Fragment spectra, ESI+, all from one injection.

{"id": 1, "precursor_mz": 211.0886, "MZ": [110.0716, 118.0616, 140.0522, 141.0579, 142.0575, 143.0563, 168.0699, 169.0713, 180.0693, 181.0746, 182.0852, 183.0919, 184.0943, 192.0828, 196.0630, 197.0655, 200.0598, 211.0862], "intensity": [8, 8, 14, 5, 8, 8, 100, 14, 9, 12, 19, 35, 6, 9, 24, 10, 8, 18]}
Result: Ion formula C13H11N2O+; adduct and structure open. This scan alone may not settle the call. Much of the strong signal is not assigned to this ion. Elutes at 0.9 min.

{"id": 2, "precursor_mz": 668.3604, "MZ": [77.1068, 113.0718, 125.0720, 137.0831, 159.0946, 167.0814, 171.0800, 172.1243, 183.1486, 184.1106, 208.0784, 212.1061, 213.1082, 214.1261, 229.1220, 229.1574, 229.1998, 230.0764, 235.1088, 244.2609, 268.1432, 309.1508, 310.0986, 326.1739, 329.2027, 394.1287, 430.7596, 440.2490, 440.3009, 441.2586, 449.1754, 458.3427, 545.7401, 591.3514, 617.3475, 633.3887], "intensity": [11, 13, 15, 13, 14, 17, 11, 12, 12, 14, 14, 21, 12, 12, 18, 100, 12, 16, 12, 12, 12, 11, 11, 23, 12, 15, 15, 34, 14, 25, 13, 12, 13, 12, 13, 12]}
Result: Likely formula C30H49N7O10 ([M+H]+, ion C30H50N7O10+). Likely class: Peptidomimetics. This scan alone may not settle the call. Elutes at 3.6 min.
Annotated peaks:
  113.0718 = C5H9N2O+
  125.0720 = C6H9N2O+
  137.0831 = C6H9N4+
  167.0814 = C8H11N2O2+
  171.0800 = C12H11O+
  183.1486 = C10H19N2O+
  184.1106 = C13H14N+
  212.1061 = C14H14NO+
  229.1220 = C15H17O2+
  230.0764 = C8H12N3O5+
  235.1088 = C12H15N2O3+
  394.1287 = C11H20N7O9+
  458.3427 = C21H44N7O4+
  591.3514 = C29H47N6O7+

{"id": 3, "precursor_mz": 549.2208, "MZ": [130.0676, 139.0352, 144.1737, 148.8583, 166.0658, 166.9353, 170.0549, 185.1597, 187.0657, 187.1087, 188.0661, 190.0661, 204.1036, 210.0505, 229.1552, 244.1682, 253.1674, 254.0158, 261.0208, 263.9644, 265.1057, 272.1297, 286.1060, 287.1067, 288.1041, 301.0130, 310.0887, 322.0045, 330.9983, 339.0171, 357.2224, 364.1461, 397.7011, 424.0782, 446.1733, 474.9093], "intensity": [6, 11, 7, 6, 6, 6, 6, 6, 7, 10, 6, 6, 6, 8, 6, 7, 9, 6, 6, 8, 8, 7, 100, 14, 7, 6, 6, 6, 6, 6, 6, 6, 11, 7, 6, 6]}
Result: Ion formula probably C28H34N2NaO8+. This ion alone may not settle the call. Elutes at 3.8 min.
Annotated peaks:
  139.0352 = C2H7N2O5+
  144.1737 = C9H22N+
  166.0658 = C12H8N+
  190.0661 = C14H8N+
  204.1036 = C12H14NO2+
  253.1674 = C15H22N2Na+
  272.1297 = C16H18NO3+
  310.0887 = C12H17NNaO7+
  357.2224 = C26H29O+

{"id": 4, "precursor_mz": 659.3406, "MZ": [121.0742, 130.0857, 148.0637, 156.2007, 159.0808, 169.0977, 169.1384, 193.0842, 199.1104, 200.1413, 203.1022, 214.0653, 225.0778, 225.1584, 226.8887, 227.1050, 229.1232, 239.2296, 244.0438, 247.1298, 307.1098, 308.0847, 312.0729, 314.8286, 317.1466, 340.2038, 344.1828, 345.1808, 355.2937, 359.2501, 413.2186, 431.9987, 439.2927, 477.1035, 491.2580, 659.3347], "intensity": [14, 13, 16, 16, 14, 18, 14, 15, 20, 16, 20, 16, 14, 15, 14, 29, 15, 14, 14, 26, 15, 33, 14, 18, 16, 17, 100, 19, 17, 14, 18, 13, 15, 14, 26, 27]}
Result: Likely formula C32H46N6O9 ([M+H]+, ion C32H47N6O9+). Likely class: Carboxylic acids and derivatives. This scan alone may not settle the call. Elutes at 3.8 min.
Ranked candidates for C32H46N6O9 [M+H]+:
  CC(N)C(=O)N1CCCC1C(=O)NC(Cc1ccccc1)C(=O)N1CCCC1C(=O)NC(CCC(=O)O)C(=O)NC(C(=O)O)C(C)C (in silico): 21%
  none of these: 79%
Annotated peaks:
  130.0857 = C6H12NO2+
  159.0808 = C11H11O+
  169.0977 = C8H13N2O2+
  193.0842 = C7H9N6O+
  203.1022 = C8H15N2O4+
  225.0778 = C12H9N4O+
  229.1232 = C15H17O2+
  308.0847 = C8H14N5O8+
  317.1466 = C12H21N4O6+
  355.2937 = C20H39N2O3+
  359.2501 = C25H31N2+
  659.3347 = C32H47N6O9+ (precursor)

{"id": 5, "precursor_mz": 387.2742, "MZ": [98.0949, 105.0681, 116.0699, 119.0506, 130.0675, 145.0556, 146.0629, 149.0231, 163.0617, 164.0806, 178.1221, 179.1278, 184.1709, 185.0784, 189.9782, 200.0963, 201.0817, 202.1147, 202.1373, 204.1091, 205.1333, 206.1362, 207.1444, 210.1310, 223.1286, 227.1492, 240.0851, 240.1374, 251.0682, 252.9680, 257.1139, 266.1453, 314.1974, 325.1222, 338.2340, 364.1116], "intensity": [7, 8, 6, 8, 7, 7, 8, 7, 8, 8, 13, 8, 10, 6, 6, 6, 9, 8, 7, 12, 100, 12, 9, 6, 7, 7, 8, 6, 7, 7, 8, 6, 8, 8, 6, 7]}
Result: Ion formula probably C20H36N4NaO2+. This scan alone may not settle the call. Elutes at 3.9 min.
Annotated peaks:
  116.0699 = C5H10NO2+
  163.0617 = C7H7N4O+
  178.1221 = C11H16NO+
  184.1709 = C11H22NO+
  185.0784 = C8H10N4Na+
  204.1091 = C9H15N3NaO+
  205.1333 = C12H17N2O+
  240.1374 = C14H19NNaO+

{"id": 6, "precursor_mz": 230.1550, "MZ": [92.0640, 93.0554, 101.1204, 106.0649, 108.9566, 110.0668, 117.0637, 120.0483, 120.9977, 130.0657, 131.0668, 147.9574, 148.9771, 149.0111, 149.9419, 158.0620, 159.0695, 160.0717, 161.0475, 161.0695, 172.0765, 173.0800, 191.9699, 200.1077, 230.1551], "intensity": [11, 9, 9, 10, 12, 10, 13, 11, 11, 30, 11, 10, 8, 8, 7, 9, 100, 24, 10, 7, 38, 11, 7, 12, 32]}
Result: Ion formula C15H20NO+; adduct and structure open. This scan alone may not settle the call. Much of the strong signal is not assigned to this ion. Elutes at 5.0 min.

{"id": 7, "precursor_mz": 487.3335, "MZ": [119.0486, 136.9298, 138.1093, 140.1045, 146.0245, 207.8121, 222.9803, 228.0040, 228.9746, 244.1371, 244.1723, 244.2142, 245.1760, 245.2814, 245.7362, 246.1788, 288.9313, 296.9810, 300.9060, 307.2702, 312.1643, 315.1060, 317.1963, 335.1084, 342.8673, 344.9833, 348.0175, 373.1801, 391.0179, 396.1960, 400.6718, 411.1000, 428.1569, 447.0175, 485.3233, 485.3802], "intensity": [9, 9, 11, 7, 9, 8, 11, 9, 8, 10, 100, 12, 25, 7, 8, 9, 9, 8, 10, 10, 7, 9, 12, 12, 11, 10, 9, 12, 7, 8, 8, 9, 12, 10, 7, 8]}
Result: Ion formula C32H43N2O2+; adduct and structure open. This scan alone may not settle the call. Much of the strong signal is not assigned to this ion. Elutes at 5.4 min.

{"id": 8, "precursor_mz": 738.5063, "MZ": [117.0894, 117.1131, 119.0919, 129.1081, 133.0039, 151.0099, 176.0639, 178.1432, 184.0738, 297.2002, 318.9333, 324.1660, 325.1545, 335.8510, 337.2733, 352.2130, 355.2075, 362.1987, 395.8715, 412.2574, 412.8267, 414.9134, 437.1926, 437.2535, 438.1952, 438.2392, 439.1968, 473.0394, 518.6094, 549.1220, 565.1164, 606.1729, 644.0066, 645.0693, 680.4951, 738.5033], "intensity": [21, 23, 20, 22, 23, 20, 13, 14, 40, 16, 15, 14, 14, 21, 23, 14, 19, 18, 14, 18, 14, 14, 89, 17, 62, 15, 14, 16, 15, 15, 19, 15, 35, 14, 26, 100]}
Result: Ion formula probably C41H73NO8P+. Elutes at 6.2 min.

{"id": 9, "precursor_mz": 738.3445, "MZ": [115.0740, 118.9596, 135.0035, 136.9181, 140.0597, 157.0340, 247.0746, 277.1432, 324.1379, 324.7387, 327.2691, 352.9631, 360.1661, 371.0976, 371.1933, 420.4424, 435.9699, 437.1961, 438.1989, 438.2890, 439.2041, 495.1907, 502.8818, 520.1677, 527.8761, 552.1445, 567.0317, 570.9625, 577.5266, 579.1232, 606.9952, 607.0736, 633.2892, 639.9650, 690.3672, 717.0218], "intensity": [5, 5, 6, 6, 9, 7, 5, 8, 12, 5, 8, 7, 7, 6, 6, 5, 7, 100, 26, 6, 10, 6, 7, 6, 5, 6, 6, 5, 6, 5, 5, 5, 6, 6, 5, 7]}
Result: Tentative formulas, best first: C33H57NO15P+, score 0.20. Elutes at 6.2 min.

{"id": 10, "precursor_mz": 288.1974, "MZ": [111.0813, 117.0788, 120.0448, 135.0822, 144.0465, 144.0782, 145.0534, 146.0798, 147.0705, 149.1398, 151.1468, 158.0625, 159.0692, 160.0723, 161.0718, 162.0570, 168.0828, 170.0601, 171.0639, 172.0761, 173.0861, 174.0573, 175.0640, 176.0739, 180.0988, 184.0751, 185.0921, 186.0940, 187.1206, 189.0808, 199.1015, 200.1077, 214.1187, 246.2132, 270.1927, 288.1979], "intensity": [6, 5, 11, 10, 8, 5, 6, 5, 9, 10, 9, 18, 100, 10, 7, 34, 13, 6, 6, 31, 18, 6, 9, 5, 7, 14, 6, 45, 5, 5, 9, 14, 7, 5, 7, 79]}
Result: Ion formula C18H26NO2+; adduct and structure open. This scan alone may not settle the call. Elutes at 6.2 min.

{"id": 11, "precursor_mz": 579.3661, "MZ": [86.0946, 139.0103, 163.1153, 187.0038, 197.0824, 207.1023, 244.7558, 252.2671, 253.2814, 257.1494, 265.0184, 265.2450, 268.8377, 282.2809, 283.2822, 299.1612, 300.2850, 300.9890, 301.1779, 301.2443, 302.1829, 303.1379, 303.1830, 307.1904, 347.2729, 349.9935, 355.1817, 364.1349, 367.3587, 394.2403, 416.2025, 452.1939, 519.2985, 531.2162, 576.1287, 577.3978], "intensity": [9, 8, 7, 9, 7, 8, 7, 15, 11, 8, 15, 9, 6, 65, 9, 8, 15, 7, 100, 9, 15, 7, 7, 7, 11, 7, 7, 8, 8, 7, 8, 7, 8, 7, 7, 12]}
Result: Ion formula C34H52NaO6+; adduct and structure open. This scan alone may not settle the call. Much of the strong signal is not assigned to this ion. Elutes at 6.5 min.

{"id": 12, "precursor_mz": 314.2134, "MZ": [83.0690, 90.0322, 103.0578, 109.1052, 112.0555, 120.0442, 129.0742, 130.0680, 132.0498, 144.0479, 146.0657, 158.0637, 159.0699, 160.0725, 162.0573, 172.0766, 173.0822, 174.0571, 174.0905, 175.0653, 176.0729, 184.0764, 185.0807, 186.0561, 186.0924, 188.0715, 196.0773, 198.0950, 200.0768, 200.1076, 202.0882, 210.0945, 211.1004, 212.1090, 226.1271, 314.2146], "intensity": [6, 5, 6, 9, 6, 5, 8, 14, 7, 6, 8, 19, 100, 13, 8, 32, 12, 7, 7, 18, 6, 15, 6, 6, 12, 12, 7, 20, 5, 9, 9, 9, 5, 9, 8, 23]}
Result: Ion formula C20H28NO2+; adduct and structure open. This scan alone may not settle the call. Much of the strong signal is not assigned to this ion. Elutes at 6.6 min.

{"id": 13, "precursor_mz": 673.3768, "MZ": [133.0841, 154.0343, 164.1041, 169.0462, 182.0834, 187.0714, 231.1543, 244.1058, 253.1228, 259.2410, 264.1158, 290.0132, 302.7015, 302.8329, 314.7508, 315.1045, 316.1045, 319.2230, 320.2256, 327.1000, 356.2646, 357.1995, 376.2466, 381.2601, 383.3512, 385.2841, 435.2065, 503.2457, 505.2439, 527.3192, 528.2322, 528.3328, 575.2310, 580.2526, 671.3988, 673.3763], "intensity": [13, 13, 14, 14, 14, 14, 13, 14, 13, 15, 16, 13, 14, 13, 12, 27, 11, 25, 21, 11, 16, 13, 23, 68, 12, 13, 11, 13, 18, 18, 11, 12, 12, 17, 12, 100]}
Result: Ion formula probably C32H58NaO13+. This scan alone may not settle the call. Elutes at 6.9 min.
Ranked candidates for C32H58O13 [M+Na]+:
  Rha-Rha-C10-C10, CCCCCCCC(CC(=O)O)OC(=O)CC(CCCCCCC)OC1OC(C)C(O)C(O)C1OC1OC(C)C(O)C(O)C1O: 28%
  CCCCCC(C)C(CC(=O)O)OC(=O)CC(OC1OC(C)C(O)C(O)C1OC1OC(C)C(O)C(O)C1O)C(C)CCCCC: 7%
  CCCCCCCC(CC(=O)O)OC(=O)CC(CCCCCCC)OC1OC(C)C(O)C(OC2OC(C)C(O)C(O)C2O)C1O: 6%
  CC1OC(OC2C(OCCCCCCCCCC(=O)OCCCCCCCCCC(=O)O)OC(C)C(O)C2O)C(O)C(O)C1O: 3%
  none of these: 56%
Annotated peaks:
  169.0462 = C6H10NaO4+
  253.1228 = C17H17O2+
  315.1045 = C12H20NaO8+
  319.2230 = C18H32NaO3+
  381.2601 = C20H38NaO5+
  383.3512 = C24H47O3+
  435.2065 = C16H35O13+
  527.3192 = C26H48NaO9+
  673.3763 = C32H58NaO13+ (precursor)

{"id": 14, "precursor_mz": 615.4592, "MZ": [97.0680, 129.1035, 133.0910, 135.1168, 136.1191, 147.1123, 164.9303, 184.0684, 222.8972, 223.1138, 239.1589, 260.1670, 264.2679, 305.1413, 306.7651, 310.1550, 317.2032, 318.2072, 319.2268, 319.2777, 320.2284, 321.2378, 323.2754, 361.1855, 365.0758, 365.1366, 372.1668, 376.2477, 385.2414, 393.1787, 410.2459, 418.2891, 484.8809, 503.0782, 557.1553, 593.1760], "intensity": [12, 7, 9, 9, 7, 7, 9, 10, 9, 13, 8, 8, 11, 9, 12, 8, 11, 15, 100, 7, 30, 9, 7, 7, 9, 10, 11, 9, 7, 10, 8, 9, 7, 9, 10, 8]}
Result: Ion formula C36H64NaO6+; adduct and structure open. This scan alone may not settle the call. Elutes at 6.9 min.

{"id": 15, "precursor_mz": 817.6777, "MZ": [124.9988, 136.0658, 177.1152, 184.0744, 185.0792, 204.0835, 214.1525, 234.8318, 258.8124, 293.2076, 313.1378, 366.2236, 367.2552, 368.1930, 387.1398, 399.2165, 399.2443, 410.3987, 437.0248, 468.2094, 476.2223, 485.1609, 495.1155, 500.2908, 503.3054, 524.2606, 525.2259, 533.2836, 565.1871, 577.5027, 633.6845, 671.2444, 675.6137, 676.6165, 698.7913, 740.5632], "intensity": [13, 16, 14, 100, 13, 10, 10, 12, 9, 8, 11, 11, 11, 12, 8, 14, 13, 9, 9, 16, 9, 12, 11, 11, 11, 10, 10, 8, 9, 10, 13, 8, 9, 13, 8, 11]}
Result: Probably SM 41:1;O3, C46H93N2O7P, as [M+H]+. This scan alone may not settle the call. Elutes at 7.0 min.
Annotated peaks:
  410.3987 = C26H52NO2+

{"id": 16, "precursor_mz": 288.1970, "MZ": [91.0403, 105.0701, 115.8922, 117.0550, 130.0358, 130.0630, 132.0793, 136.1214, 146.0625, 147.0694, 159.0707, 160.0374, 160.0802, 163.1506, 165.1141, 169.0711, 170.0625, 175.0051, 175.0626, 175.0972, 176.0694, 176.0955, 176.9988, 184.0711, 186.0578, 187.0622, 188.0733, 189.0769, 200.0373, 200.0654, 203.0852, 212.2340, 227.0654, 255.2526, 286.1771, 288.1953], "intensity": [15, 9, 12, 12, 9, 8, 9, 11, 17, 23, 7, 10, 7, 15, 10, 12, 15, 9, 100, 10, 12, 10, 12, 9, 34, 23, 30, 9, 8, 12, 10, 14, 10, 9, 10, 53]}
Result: Ion formula probably C18H26NO2+. Elutes at 7.1 min.

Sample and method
Species named by the depositors: Homo sapiens
Acquired on: maXis
Preparation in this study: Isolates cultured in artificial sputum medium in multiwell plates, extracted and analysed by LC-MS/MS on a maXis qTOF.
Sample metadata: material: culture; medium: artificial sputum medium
Project: CF Strains ASM Media
Tags: Cystic Fibrosis, isolates, pathogen
Accession: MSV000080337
